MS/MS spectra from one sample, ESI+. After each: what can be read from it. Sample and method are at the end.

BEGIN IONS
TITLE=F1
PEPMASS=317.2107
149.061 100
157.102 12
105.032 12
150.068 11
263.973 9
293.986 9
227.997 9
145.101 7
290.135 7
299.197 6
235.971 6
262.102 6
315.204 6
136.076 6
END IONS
Tentative composition C20H29O3+. Much of the strong signal is not assigned to this ion. Elutes at 3.5 min.

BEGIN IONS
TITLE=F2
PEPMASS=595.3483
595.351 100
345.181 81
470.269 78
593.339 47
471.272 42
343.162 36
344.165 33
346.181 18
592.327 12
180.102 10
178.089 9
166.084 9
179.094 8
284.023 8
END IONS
Tentative composition C33H47N4O6+. Elutes at 3.6 min.
Assigned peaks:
- 179.094 C8H11N4O+
- 180.102 C10H14NO2+
- 343.162 C14H23N4O6+
- 344.165 C23H22NO2+
- 345.181 C19H25N2O4+
- 346.181 C23H24NO2+
- 471.272 C28H39O6+
- 595.351 C33H47N4O6+ precursor

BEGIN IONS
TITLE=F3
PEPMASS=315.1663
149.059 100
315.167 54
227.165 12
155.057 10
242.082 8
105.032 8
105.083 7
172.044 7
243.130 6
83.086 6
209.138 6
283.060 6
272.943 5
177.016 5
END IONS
Tentative composition C16H24N2NaO3+. Another ion of the same compound would help confirm this. Elutes at 3.6 min.
Assigned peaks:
- 83.086 C6H11+
- 105.032 C5H6NaO+
- 155.057 C8H8N2Na+
- 227.165 C13H23O3+ (loss of C3HN2Na)
- 315.167 C16H24N2NaO3+ precursor

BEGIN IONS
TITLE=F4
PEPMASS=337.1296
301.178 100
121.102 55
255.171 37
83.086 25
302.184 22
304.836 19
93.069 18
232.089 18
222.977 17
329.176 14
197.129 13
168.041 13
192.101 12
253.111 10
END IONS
Low-mass fragments fit 121.102 C9H13+, 83.086 C6H11+. Elutes at 4.2 min.

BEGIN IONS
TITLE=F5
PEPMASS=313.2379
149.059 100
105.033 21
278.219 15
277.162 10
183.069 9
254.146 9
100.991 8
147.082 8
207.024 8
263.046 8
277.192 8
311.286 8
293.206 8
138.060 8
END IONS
Tentative composition C18H33O4+. Elutes at 4.6 min.
Assigned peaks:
- 105.033 C7H5O+
- 149.059 C9H9O2+

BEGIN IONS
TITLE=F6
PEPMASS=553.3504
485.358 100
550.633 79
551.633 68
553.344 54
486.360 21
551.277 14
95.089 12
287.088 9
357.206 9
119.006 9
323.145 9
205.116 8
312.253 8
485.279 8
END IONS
No annotation. Elutes at 9.5 min.

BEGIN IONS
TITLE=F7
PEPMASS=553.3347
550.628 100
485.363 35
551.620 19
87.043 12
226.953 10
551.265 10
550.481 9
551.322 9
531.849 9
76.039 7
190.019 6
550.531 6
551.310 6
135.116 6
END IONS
Low-mass fragments fit 76.039 C2H6NO2+. Elutes at 9.6 min.

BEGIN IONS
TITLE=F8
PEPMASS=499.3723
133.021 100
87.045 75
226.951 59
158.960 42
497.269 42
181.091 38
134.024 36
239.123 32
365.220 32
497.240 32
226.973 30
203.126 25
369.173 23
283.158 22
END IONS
Low-mass fragments fit 87.045 C4H7O2+. Elutes at 9.8 min.

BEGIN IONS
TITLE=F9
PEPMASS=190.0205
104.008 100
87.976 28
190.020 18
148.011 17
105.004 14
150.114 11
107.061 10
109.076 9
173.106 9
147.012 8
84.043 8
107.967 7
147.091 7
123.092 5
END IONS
Mass differences fit C2H2O to 148.011. Elutes at 10.5 min.

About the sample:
Organism or sample type: Homo sapiens
MS platform: impact
Sample metadata: time: day 18; clinical group: healthy; material: feces; extract: ethanol-water (9:1); method: C18 reverse phase, ESI positive, Maxis Impact HD
Project: Malawi Legume Study
